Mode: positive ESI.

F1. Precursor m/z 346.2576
peakList = [(80.9482, 105), (85.0281, 102, "C4H5O2+"), (107.0844, 105, "C8H11+"), (123.0800, 272, "C8H11O+"), (141.0934, 163), (147.1100, 113), (151.1105, 102, "C10H15O+"), (171.1029, 139, "C12H13N+•"), (175.1483, 133, "C13H19+"), (183.1036, 237), (193.1574, 249), (211.1704, 211, "C13H23O2+"), (215.1451, 163), (215.1889, 105), (217.1560, 105), (275.2026, 217), (282.1204, 105), (293.2111, 285, "C18H29O3+ loss of 2 H2O + NH3"), (311.2230, 999, "C18H31O4+ loss of H2O + NH3"), (312.2263, 182), (327.1787, 158), (327.2125, 142)]
Call: Ion formula probably C18H36NO5+. (p = 0.57). RT 3.9 min.

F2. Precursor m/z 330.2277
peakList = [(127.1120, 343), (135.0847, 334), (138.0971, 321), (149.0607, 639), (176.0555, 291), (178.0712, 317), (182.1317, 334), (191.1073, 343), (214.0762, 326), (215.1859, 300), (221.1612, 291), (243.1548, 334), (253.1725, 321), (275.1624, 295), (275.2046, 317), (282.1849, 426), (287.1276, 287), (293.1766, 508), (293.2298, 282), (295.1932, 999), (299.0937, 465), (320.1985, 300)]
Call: Ion formula probably C17H32NO5+. Much of the strong signal is not assigned to this ion. RT 3.9 min.

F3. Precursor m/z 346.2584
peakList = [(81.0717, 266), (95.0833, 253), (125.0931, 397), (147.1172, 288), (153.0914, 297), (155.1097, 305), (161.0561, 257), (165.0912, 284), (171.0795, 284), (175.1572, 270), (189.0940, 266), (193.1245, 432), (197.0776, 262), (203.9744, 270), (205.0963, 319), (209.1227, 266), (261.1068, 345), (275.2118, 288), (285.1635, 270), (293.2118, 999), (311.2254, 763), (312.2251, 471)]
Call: Ion formula probably C18H36NO5+. Much of the strong signal is not assigned to this ion. RT 4.0 min.

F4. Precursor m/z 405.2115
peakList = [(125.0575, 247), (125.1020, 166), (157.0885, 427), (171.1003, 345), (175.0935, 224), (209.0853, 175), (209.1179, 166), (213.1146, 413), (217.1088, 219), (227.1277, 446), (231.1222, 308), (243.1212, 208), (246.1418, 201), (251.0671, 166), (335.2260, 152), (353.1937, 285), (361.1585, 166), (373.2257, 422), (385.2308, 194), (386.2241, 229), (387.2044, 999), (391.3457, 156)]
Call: Ion formula C19H33O9+; adduct and structure open. This scan alone may not settle the call. Much of the strong signal is not assigned to this ion. RT 4.0 min.

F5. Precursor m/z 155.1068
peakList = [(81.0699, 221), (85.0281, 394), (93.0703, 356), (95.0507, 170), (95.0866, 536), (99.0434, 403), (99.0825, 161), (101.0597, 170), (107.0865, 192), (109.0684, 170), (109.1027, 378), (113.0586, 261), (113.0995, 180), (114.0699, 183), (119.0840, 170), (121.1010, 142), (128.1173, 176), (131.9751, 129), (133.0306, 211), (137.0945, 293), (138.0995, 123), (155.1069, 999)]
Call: Ion formula C9H15O2+; adduct and structure open. This scan alone may not settle the call. RT 3.9 min.

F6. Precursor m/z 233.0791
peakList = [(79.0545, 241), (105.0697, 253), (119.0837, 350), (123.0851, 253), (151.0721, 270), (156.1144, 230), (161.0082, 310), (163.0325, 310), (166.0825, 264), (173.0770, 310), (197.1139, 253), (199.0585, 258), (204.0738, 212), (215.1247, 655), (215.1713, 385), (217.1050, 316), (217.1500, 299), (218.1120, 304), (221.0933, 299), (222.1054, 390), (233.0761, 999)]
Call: Ion formula probably C11H14NaO4+. This spectrum alone may not be enough to confirm it. Much of the strong signal is not assigned to this ion. RT 3.9 min.

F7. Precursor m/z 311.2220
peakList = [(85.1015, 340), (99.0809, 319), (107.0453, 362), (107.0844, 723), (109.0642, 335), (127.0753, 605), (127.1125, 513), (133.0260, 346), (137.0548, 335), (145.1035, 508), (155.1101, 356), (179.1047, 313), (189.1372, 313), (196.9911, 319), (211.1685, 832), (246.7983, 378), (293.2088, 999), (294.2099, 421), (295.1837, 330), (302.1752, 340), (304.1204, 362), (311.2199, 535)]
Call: Ion C18H31O4+, likely [M+H]+ of C18H30O4; structure open. RT 3.9 min.

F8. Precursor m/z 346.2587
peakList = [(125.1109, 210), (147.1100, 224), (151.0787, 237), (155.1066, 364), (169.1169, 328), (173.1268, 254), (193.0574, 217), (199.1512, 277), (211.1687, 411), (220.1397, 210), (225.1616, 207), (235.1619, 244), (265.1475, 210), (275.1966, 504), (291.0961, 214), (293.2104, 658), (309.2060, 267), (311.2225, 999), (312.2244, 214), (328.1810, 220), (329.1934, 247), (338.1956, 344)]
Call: Ion formula probably C18H36NO5+. Much of the strong signal is not assigned to this ion. RT 3.9 min.

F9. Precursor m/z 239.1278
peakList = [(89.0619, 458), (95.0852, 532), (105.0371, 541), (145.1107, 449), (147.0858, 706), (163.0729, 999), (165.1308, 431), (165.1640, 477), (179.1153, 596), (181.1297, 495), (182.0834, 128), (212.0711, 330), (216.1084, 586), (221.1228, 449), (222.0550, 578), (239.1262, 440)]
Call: Ion formula probably C13H19O4+. This scan alone may not settle the call. Much of the strong signal is not assigned to this ion. RT 3.8 min.

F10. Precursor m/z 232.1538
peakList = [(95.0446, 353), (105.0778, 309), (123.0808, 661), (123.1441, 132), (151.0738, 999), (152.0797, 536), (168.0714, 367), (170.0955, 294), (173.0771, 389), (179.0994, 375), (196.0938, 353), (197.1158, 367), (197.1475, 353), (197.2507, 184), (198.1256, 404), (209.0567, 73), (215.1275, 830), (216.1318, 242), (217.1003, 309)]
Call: Ion formula probably C11H22NO4+. Much of the strong signal is not assigned to this ion. RT 3.9 min.

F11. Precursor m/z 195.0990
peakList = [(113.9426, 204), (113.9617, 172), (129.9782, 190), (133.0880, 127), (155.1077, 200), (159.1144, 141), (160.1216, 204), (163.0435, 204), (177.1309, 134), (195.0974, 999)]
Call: Ion formula probably C9H16NaO3+. This scan alone may not settle the call. RT 3.9 min.

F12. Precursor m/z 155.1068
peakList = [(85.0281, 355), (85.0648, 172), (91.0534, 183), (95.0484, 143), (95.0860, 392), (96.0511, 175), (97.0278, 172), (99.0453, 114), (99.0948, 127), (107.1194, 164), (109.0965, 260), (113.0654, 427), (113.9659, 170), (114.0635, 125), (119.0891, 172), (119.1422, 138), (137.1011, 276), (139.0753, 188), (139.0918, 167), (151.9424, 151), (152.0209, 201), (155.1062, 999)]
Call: Ion formula probably C9H15O2+. RT 3.9 min.

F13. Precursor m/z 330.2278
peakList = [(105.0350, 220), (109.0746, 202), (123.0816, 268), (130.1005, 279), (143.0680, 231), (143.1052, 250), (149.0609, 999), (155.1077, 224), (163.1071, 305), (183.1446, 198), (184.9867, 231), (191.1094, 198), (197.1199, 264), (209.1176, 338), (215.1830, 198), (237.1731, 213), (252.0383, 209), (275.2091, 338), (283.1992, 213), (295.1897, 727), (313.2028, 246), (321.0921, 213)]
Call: Ion formula probably C17H32NO5+. Much of the strong signal is not assigned to this ion. RT 3.9 min.

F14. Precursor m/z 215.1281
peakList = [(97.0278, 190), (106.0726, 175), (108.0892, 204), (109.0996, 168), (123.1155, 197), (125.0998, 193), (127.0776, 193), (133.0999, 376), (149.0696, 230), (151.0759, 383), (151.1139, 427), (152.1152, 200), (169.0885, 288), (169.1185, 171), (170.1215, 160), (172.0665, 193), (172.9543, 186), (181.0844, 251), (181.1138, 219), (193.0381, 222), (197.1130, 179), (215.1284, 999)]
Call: Ion C11H19O4+, likely [M+H]+ of C11H18O4; structure open. Much of the strong signal is not assigned to this ion. RT 3.9 min.

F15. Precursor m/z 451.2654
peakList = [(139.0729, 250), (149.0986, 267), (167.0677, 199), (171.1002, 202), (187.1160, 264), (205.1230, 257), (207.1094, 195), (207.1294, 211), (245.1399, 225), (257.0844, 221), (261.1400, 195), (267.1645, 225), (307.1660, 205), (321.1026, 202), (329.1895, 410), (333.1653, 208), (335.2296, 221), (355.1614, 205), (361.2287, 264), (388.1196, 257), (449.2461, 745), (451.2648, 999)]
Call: No confident match or formula. RT 4.0 min.

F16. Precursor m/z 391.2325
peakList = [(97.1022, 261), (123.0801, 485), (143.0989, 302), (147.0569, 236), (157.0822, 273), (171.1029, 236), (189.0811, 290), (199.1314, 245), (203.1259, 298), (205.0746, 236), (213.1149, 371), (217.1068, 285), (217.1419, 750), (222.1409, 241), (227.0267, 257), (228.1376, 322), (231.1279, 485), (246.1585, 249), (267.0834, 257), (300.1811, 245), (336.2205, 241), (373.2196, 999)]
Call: By mass alone: 97.1022 C7H13+. RT 4.0 min.

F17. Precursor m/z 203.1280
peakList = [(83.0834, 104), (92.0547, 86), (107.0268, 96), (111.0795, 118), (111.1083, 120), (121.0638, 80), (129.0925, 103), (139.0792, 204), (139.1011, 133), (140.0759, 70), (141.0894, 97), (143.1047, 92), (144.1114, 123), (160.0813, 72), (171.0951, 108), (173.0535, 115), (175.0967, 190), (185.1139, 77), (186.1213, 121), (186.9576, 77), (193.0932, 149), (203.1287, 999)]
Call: Ion formula probably C10H19O4+. RT 4.0 min.

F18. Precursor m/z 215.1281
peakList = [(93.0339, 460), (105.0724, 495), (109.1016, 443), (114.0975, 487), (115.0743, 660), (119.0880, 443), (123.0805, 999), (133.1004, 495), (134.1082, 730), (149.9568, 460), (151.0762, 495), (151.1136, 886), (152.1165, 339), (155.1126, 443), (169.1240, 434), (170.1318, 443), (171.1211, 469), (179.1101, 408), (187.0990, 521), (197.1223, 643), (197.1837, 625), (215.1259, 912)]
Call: Ion formula probably C11H19O4+. RT 3.9 min.

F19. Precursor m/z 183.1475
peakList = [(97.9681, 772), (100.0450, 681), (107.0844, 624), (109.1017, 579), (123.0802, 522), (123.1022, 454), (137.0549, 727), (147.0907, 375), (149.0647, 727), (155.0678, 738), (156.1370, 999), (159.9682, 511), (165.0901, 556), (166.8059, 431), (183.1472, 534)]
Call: Ion formula C10H19N2O+; adduct and structure open. This scan alone may not settle the call. Much of the strong signal is not assigned to this ion. RT 3.9 min.

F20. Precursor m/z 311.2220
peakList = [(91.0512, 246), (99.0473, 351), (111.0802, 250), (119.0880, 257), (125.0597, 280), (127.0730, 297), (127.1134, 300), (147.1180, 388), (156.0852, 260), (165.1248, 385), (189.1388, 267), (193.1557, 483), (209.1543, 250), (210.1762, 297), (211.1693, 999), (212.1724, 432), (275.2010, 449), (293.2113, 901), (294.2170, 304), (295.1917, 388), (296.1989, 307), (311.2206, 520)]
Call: Ion C18H31O4+, likely [M+H]+ of C18H30O4; structure open. Much of the strong signal is not assigned to this ion. RT 3.9 min.

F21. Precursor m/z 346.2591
peakList = [(105.0717, 168), (123.0845, 91), (126.0554, 103, "C6H8NO2+"), (133.1039, 99), (137.1029, 92), (139.1152, 153), (155.1066, 241, "C9H15O2+"), (165.0808, 97), (165.1257, 106), (169.1239, 160), (173.1319, 92, "C13H17+"), (183.0974, 132), (193.1586, 196), (207.1358, 88), (209.1543, 112), (211.1675, 225, "C13H23O2+"), (219.1084, 103), (293.2116, 341, "C18H29O3+ loss of 2 H2O + NH3"), (294.2165, 128), (307.2136, 91), (311.2215, 999, "C18H31O4+ loss of H2O + NH3"), (312.2267, 135)]
Call: Ion formula probably C18H36NO5+. (p = 0.73). RT 3.9 min.

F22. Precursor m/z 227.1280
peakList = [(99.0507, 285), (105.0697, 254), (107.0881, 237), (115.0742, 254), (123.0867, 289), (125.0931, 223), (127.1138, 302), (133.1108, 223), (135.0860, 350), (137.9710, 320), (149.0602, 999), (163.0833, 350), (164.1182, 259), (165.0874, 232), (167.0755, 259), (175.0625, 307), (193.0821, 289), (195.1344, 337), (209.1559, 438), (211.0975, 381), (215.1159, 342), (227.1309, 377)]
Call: Ion formula probably C12H19O4+. Much of the strong signal is not assigned to this ion. RT 3.8 min.

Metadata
Study organism: Homo sapiens
Mass spectrometer: maXis
Preparation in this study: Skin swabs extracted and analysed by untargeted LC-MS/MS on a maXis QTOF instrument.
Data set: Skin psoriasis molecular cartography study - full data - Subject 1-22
